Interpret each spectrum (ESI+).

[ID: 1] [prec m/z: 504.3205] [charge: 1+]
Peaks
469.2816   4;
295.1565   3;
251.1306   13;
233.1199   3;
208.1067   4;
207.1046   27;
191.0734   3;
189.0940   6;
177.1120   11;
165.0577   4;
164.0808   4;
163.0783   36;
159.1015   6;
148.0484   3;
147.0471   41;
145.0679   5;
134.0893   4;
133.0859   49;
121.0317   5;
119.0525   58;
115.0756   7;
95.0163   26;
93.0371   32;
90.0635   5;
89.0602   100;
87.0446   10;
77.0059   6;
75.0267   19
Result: By mass alone: 159.1015 C8H15O3+, 133.0859 C6H13O3+, 115.0756 C6H11O2+, 89.0602 C4H9O2+, 87.0446 C4H7O2+. Retention time: 186 s.

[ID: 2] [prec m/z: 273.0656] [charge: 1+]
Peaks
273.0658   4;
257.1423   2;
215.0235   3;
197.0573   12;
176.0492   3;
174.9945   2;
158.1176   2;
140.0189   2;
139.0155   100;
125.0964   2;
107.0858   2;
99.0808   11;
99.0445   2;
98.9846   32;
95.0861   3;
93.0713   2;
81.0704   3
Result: By mass alone: 99.0808 C6H11O+. Candidate ion formulas, none certain: C8H19O6P2+ 0.21. Retention time: 207 s.

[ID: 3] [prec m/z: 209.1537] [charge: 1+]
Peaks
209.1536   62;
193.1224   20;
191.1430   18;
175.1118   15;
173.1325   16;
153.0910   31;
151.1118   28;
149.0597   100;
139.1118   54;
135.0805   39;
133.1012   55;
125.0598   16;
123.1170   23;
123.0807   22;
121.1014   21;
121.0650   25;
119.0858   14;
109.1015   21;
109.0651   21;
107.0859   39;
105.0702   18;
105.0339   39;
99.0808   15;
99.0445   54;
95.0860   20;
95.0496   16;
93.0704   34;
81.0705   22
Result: Likely formula C13H20O2 ([M+H]+, ion C13H21O2+). Retention time: 200 s.
Structure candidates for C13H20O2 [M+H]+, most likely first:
  CC(=O)C=CC12OC1(C)CCCC2(C)C, p=16%
  CC(=O)C=CC1C(C)=CC(O)CC1(C)C, p=7%
  other, p=77%
Assigned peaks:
  81.0705 C6H9+ (C7H12O2 lost)
  93.0704 C7H9+ (C6H12O2 lost)
  95.0496 C6H7O+ (C7H14O lost)
  95.0860 C7H11+ (C6H10O2 lost)
  99.0445 C5H7O2+ (C8H14 lost)
  99.0808 C6H11O+ (C7H10O lost)
  105.0339 C7H5O+ (C6H16O lost)
  105.0702 C8H9+ (C5H12O2 lost)
  107.0859 C8H11+ (C5H10O2 lost)
  109.0651 C7H9O+ (C6H12O lost)
  109.1015 C8H13+ (C5H8O2 lost)
  119.0858 C9H11+ (C4H10O2 lost)
  121.0650 C8H9O+ (C5H12O lost)
  121.1014 C9H13+ (C4H8O2 lost)
  123.0807 C8H11O+ (C5H10O lost)
  123.1170 C9H15+ (C4H6O2 lost)
  125.0598 C7H9O2+ (C6H12 lost)
  133.1012 C10H13+ (C3H8O2 lost)
  135.0805 C9H11O+ (C4H10O lost)
  139.1118 C9H15O+ (C4H6O lost)
  151.1118 C10H15O+ (C3H6O lost)
  153.0910 C9H13O2+ (C4H8 lost)
  173.1325 C13H17+ (2 H2O lost)
  175.1118 C12H15O+ (CH6O lost)
  191.1430 C13H19O+ (H2O lost)
  193.1224 C12H17O2+ (CH4 lost)
  209.1536 C13H21O2+ precursor

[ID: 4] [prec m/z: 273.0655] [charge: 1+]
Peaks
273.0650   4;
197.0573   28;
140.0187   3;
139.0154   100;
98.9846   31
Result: Candidate ion formulas, none certain: C8H19O6P2+ 0.22. Retention time: 184 s.

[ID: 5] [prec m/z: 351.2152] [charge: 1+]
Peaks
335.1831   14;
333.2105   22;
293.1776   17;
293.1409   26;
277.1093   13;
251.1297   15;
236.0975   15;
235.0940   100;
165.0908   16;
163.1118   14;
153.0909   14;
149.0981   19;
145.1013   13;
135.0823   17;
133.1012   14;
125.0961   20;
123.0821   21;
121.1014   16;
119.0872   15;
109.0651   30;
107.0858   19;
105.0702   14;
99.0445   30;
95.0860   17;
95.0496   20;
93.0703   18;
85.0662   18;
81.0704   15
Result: By mass alone: 163.1118 C11H15O+, 145.1013 C11H13+, 133.1012 C10H13+, 125.0961 C8H13O+, 121.1014 C9H13+, 109.0651 C7H9O+, 107.0858 C8H11+, 105.0702 C8H9+, 99.0445 C5H7O2+, 95.0860 C7H11+, 95.0496 C6H7O+, 93.0703 C7H9+, 81.0704 C6H9+. Retention time: 184 s.

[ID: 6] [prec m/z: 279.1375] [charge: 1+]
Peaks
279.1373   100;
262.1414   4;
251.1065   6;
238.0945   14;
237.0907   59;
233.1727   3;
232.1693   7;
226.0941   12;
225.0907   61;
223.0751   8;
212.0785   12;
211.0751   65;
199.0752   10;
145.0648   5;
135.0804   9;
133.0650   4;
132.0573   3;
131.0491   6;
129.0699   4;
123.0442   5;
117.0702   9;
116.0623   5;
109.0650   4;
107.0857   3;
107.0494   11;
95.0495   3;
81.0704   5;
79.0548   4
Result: Tentatively Oc1ccc2cc1Oc1ccc(cc1)CCC=CC=CC2 or a related isomer (C19H18O2, [M+H]+). Retention time: 186 s.
Structure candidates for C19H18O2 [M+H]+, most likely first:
  Oc1ccc2cc1Oc1ccc(cc1)CCC=CC=CC2, p=41%
  Oc1ccc2cc1-c1cc(ccc1O)CCC=CC=CC2, p=3%
  other, p=56%
Assigned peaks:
  79.0548 C6H7+
  81.0704 C6H9+ (C13H10O2 lost)
  95.0495 C6H7O+ (C13H12O lost)
  107.0494 C7H7O+ (C12H12O lost)
  107.0857 C8H11+ (C11H8O2 lost)
  109.0650 C7H9O+ (C12H10O lost)
  117.0702 C9H9+ (C10H10O2 lost)
  123.0442 C7H7O2+ (C12H12 lost)
  129.0699 C10H9+ (C9H10O2 lost)
  131.0491 C9H7O+ (C10H12O lost)
  133.0650 C9H9O+ (C10H10O lost)
  135.0804 C9H11O+ (C10H8O lost)
  145.0648 C10H9O+ (C9H10O lost)
  199.0752 C13H11O2+ (C6H8 lost)
  211.0751 C14H11O2+ (C5H8 lost)
  223.0751 C15H11O2+ (C4H8 lost)
  225.0907 C15H13O2+ (C4H6 lost)
  237.0907 C16H13O2+ (C3H6 lost)
  251.1065 C17H15O2+ (C2H4 lost)
  279.1373 C19H19O2+ precursor

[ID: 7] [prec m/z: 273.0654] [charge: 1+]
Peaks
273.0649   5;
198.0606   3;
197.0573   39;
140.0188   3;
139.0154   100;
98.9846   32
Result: Candidate ion formulas, none certain: C8H19O6P2+ 0.12. Retention time: 195 s.

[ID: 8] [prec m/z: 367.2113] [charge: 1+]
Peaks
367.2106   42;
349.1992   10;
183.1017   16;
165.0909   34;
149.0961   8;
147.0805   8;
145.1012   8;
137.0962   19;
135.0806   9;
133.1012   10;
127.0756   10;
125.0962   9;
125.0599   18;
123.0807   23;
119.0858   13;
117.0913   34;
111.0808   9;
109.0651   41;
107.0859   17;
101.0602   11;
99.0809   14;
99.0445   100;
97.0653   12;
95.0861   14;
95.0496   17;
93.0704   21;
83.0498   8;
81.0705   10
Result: Likely formula C20H30O6 ([M+H]+, ion C20H31O6+). This scan alone may not settle the call. Retention time: 200 s.
Assigned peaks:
  81.0705 C6H9+
  83.0498 C5H7O+
  93.0704 C7H9+
  95.0496 C6H7O+
  95.0861 C7H11+
  97.0653 C6H9O+
  99.0445 C5H7O2+
  99.0809 C6H11O+
  101.0602 C5H9O2+
  107.0859 C8H11+
  109.0651 C7H9O+
  111.0808 C7H11O+
  117.0913 C6H13O2+
  119.0858 C9H11+
  123.0807 C8H11O+
  125.0599 C7H9O2+
  125.0962 C8H13O+
  127.0756 C7H11O2+
  133.1012 C10H13+
  135.0806 C9H11O+
  137.0962 C9H13O+
  145.1012 C11H13+
  147.0805 C10H11O+
  149.0961 C10H13O+
  165.0909 C10H13O2+
  183.1017 C10H15O3+ (C10H16O3 lost)
  367.2106 C20H31O6+ precursor

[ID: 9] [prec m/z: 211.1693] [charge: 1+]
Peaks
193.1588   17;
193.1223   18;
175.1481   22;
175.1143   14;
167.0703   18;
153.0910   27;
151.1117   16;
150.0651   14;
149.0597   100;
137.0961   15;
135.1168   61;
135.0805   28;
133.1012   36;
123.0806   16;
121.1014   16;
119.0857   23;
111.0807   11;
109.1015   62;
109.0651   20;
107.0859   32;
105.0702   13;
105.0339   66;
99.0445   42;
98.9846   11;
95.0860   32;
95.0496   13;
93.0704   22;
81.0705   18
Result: Likely formula C13H22O2 ([M+H]+, ion C13H23O2+). Retention time: 198 s.
Assigned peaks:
  81.0705 C6H9+ (C7H14O2 lost)
  93.0704 C7H9+ (C6H14O2 lost)
  95.0496 C6H7O+ (C7H16O lost)
  95.0860 C7H11+ (C6H12O2 lost)
  99.0445 C5H7O2+ (C8H16 lost)
  105.0702 C8H9+ (C5H14O2 lost)
  107.0859 C8H11+ (C5H12O2 lost)
  109.0651 C7H9O+ (C6H14O lost)
  109.1015 C8H13+ (C5H10O2 lost)
  111.0807 C7H11O+ (C6H12O lost)
  121.1014 C9H13+ (C4H10O2 lost)
  123.0806 C8H11O+ (C5H12O lost)
  133.1012 C10H13+ (C3H10O2 lost)
  135.1168 C10H15+ (C3H8O2 lost)
  137.0961 C9H13O+ (C4H10O lost)
  151.1117 C10H15O+ (C3H8O lost)
  153.0910 C9H13O2+ (C4H10 lost)
  175.1481 C13H19+ (2 H2O lost)
  193.1588 C13H21O+ (H2O lost)

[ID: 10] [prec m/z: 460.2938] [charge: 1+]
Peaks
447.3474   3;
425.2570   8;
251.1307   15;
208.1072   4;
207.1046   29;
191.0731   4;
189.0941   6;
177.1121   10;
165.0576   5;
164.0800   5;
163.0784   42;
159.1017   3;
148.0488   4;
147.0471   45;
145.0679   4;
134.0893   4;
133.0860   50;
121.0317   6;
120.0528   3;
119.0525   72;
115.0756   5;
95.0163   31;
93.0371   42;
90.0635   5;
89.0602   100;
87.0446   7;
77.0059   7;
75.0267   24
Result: By mass alone: 133.0860 C6H13O3+, 89.0602 C4H9O2+, 87.0446 C4H7O2+. Retention time: 182 s.

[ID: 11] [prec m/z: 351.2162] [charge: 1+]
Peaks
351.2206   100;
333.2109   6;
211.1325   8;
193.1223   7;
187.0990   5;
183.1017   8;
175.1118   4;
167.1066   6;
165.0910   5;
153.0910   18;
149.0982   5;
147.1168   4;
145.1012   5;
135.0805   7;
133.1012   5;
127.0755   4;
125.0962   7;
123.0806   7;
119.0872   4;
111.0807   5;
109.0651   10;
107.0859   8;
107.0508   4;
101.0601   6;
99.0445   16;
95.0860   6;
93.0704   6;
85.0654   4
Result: Candidate ion formulas, none certain: C20H31O5+ 0.79. Assuming C20H31O5+: main product ions: 211.1325 C12H19O3+, 193.1223 C12H17O2+, 183.1017 C10H15O3+, 175.1118 C12H15O+, 167.1066 C10H15O2+, 165.0910 C10H13O2+, 153.0910 C9H13O2+, 147.1168 C11H15+, 145.1012 C11H13+, 135.0805 C9H11O+, 133.1012 C10H13+, 127.0755 C7H11O2+, 125.0962 C8H13O+, 123.0806 C8H11O+, 111.0807 C7H11O+, 109.0651 C7H9O+, 107.0859 C8H11+, 101.0601 C5H9O2+, 99.0445 C5H7O2+, 95.0860 C7H11+, 93.0704 C7H9+, 85.0654 C5H9O+. Retention time: 196 s.

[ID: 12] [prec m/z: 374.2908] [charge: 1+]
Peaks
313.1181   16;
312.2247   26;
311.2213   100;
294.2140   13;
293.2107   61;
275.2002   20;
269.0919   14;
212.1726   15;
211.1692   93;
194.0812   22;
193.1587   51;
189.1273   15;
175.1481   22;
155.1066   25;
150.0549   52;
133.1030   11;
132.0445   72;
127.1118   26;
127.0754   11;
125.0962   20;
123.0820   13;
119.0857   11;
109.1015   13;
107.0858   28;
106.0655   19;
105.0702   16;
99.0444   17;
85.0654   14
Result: Ion formula probably C20H40NO5+. Another ion of the same compound would help confirm this. Retention time: 199 s.
Assigned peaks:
  85.0654 C5H9O+
  99.0444 C5H7O2+
  105.0702 C8H9+
  106.0655 C7H8N+
  107.0858 C8H11+
  109.1015 C8H13+
  119.0857 C9H11+
  125.0962 C8H13O+
  127.0754 C7H11O2+
  127.1118 C8H15O+
  132.0445 C8H6NO+
  150.0549 C8H8NO2+
  155.1066 C9H15O2+
  175.1481 C13H19+ (C7H21NO5 lost)
  189.1273 C13H17O+ (C7H23NO4 lost)
  193.1587 C13H21O+ (C7H19NO4 lost)
  211.1692 C13H23O2+ (C7H17NO3 lost)
  275.2002 C18H27O2+ (C2H13NO3 lost)
  293.2107 C18H29O3+ (C2H11NO2 lost)
  311.2213 C18H31O4+ (C2H9NO lost)

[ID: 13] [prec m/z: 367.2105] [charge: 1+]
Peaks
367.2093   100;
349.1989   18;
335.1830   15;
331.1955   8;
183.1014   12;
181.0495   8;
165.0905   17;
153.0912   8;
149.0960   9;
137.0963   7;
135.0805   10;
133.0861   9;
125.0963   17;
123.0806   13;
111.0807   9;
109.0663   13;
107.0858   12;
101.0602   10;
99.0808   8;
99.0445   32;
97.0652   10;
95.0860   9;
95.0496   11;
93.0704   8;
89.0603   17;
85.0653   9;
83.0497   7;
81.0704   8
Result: Ion formula probably C18H32NaO6+. Retention time: 190 s.
Assigned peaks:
  81.0704 C6H9+
  83.0497 C5H7O+
  85.0653 C5H9O+
  89.0603 C4H9O2+
  93.0704 C7H9+
  95.0496 C6H7O+
  95.0860 C7H11+
  97.0652 C6H9O+
  99.0445 C5H7O2+
  99.0808 C6H11O+
  101.0602 C5H9O2+
  107.0858 C8H11+
  111.0807 C7H11O+
  123.0806 C8H11O+
  125.0963 C8H13O+
  133.0861 C6H13O3+
  135.0805 C9H11O+
  137.0963 C9H13O+
  149.0960 C10H13O+
  153.0912 C9H13O2+
  165.0905 C10H13O2+
  181.0495 C9H9O4+ (C9H23NaO2 lost)
  183.1014 C10H15O3+ (C8H17NaO3 lost)
  335.1830 C17H28NaO5+ (CH4O lost)
  349.1989 C18H30NaO5+ (H2O lost)
  367.2093 C18H32NaO6+ precursor

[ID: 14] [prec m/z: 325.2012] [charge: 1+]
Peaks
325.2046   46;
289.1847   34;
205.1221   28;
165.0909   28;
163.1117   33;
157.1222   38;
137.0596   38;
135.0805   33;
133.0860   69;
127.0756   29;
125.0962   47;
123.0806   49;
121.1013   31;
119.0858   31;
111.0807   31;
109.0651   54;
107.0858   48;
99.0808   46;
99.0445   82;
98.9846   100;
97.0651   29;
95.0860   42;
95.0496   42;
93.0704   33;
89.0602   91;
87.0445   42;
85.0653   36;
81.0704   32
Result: Likely formula C18H28O5 ([M+H]+, ion C18H29O5+). Retention time: 186 s.
Assigned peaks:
  81.0704 C6H9+
  85.0653 C5H9O+
  87.0445 C4H7O2+
  93.0704 C7H9+
  95.0496 C6H7O+
  95.0860 C7H11+
  97.0651 C6H9O+
  99.0445 C5H7O2+
  99.0808 C6H11O+
  107.0858 C8H11+
  109.0651 C7H9O+
  111.0807 C7H11O+
  119.0858 C9H11+
  121.1013 C9H13+
  123.0806 C8H11O+
  125.0962 C8H13O+
  127.0756 C7H11O2+ (C11H18O3 lost)
  135.0805 C9H11O+ (C9H18O4 lost)
  137.0596 C8H9O2+ (C10H20O3 lost)
  157.1222 C9H17O2+ (C9H12O3 lost)
  163.1117 C11H15O+ (C7H14O4 lost)
  165.0909 C10H13O2+ (C8H16O3 lost)
  205.1221 C13H17O2+ (C5H12O3 lost)
  325.2046 C18H29O5+ precursor

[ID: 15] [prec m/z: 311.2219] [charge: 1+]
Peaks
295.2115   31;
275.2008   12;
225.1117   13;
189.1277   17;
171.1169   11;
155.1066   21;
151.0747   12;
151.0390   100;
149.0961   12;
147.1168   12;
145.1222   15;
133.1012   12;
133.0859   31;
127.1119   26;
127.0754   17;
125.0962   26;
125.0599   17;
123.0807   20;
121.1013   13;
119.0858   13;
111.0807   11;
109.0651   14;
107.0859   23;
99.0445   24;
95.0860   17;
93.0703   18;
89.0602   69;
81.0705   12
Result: Likely formula C18H30O4 ([M+H]+, ion C18H31O4+). Retention time: 183 s.
Assigned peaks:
  81.0705 C6H9+
  93.0703 C7H9+
  95.0860 C7H11+
  99.0445 C5H7O2+
  107.0859 C8H11+
  109.0651 C7H9O+
  111.0807 C7H11O+
  119.0858 C9H11+ (C9H20O4 lost)
  121.1013 C9H13+ (C9H18O4 lost)
  123.0807 C8H11O+ (C10H20O3 lost)
  125.0599 C7H9O2+ (C11H22O2 lost)
  125.0962 C8H13O+ (C10H18O3 lost)
  127.0754 C7H11O2+ (C11H20O2 lost)
  127.1119 C8H15O+ (C10H16O3 lost)
  133.1012 C10H13+ (C8H18O4 lost)
  145.1222 C8H17O2+ (C10H14O2 lost)
  147.1168 C11H15+ (C7H16O4 lost)
  149.0961 C10H13O+ (C8H18O3 lost)
  151.0390 C8H7O3+ (C10H24O lost)
  151.0747 C9H11O2+ (C9H20O2 lost)
  155.1066 C9H15O2+ (C9H16O2 lost)
  171.1169 C13H15+ (C5H16O4 lost)
  225.1117 C12H17O4+ (C6H14 lost)
  275.2008 C18H27O2+ (2 H2O lost)

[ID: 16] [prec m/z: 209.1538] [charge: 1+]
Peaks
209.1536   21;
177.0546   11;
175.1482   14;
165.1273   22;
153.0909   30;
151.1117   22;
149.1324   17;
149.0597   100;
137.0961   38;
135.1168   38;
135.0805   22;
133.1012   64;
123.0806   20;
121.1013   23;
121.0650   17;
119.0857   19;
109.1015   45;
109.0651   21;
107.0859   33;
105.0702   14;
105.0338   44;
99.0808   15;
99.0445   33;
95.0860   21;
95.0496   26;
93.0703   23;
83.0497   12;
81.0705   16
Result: Likely formula C13H20O2 ([M+H]+, ion C13H21O2+). Retention time: 193 s.
Structure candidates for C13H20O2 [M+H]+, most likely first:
  CC(=O)C=CC12OC1(C)CCCC2(C)C, p=9%
  CC1=CC(=O)CC(C)(C)C1C=CC(C)O, p=6%
  other, p=85%
Assigned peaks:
  81.0705 C6H9+ (C7H12O2 lost)
  83.0497 C5H7O+ (C8H14O lost)
  93.0703 C7H9+ (C6H12O2 lost)
  95.0496 C6H7O+ (C7H14O lost)
  95.0860 C7H11+ (C6H10O2 lost)
  99.0445 C5H7O2+ (C8H14 lost)
  99.0808 C6H11O+ (C7H10O lost)
  105.0338 C7H5O+ (C6H16O lost)
  105.0702 C8H9+ (C5H12O2 lost)
  107.0859 C8H11+ (C5H10O2 lost)
  109.0651 C7H9O+ (C6H12O lost)
  109.1015 C8H13+ (C5H8O2 lost)
  119.0857 C9H11+ (C4H10O2 lost)
  121.0650 C8H9O+ (C5H12O lost)
  121.1013 C9H13+ (C4H8O2 lost)
  123.0806 C8H11O+ (C5H10O lost)
  133.1012 C10H13+ (C3H8O2 lost)
  135.0805 C9H11O+ (C4H10O lost)
  135.1168 C10H15+ (C3H6O2 lost)
  137.0961 C9H13O+ (C4H8O lost)
  149.1324 C11H17+ (C2H4O2 lost)
  151.1117 C10H15O+ (C3H6O lost)
  153.0909 C9H13O2+ (C4H8 lost)
  165.1273 C11H17O+ (C2H4O lost)
  209.1536 C13H21O2+ precursor

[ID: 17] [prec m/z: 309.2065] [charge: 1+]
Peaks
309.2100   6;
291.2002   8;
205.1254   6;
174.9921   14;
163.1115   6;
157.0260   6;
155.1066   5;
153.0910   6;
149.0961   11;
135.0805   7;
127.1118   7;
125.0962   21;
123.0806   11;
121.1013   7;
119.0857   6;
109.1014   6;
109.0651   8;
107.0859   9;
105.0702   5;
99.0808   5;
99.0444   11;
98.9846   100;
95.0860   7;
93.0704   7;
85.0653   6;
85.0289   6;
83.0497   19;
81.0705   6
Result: Ion formula C18H29O4+; adduct and structure open. Some main peaks are unassigned, so the spectrum may be mixed. Retention time: 211 s.

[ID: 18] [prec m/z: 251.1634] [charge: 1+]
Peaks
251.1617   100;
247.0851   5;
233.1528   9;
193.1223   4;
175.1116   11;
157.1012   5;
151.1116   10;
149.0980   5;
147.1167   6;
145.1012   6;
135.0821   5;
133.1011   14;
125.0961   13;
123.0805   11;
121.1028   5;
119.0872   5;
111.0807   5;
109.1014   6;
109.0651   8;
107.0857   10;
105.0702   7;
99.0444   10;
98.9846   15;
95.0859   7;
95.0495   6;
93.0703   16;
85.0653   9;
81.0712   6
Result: Precursor loses H2O to 233.1528. By mass alone: 151.1116 C10H15O+, 147.1167 C11H15+, 145.1012 C11H13+, 133.1011 C10H13+, 125.0961 C8H13O+, 123.0805 C8H11O+, 111.0807 C7H11O+, 109.1014 C8H13+, 109.0651 C7H9O+, 107.0857 C8H11+, 105.0702 C8H9+, 99.0444 C5H7O2+, 95.0859 C7H11+, 95.0495 C6H7O+, 93.0703 C7H9+, 85.0653 C5H9O+. Retention time: 212 s.

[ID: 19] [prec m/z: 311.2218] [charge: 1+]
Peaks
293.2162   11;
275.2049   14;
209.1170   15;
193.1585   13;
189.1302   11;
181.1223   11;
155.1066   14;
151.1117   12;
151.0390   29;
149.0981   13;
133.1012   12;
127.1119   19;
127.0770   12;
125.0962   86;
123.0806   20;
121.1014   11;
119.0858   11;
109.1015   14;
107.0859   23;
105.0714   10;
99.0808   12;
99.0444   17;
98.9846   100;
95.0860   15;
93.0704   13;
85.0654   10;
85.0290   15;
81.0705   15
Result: Ion formula C18H31O4+; adduct and structure open. Retention time: 210 s.
Structure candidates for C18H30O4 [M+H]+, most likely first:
  Sterebin A, CC(=O)C=CC1C(C)(O)C(O)C(O)C2C(C)(C)CCCC21C, p=7%
  other, p=93%
Assigned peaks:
  81.0705 C6H9+
  85.0290 C4H5O2+
  85.0654 C5H9O+
  93.0704 C7H9+
  95.0860 C7H11+
  99.0444 C5H7O2+
  99.0808 C6H11O+
  107.0859 C8H11+
  109.1015 C8H13+
  119.0858 C9H11+ (C9H20O4 lost)
  121.1014 C9H13+ (C9H18O4 lost)
  123.0806 C8H11O+ (C10H20O3 lost)
  125.0962 C8H13O+ (C10H18O3 lost)
  127.1119 C8H15O+ (C10H16O3 lost)
  133.1012 C10H13+ (C8H18O4 lost)
  151.0390 C8H7O3+ (C10H24O lost)
  151.1117 C10H15O+ (C8H16O3 lost)
  155.1066 C9H15O2+ (C9H16O2 lost)
  181.1223 C11H17O2+ (C7H14O2 lost)
  193.1585 C13H21O+ (C5H10O3 lost)
  209.1170 C12H17O3+ (C6H14O lost)

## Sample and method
Study organism: Bike
MS platform: Q Exactive
Study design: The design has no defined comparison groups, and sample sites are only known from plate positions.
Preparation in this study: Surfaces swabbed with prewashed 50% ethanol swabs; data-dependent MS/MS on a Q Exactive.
Setting: bike and helmet surfaces
Extract: 50% ethanol swab
Material: swab of bike, helmet or lock surface
Data set: Wide MS Course Human Habitat Group 1
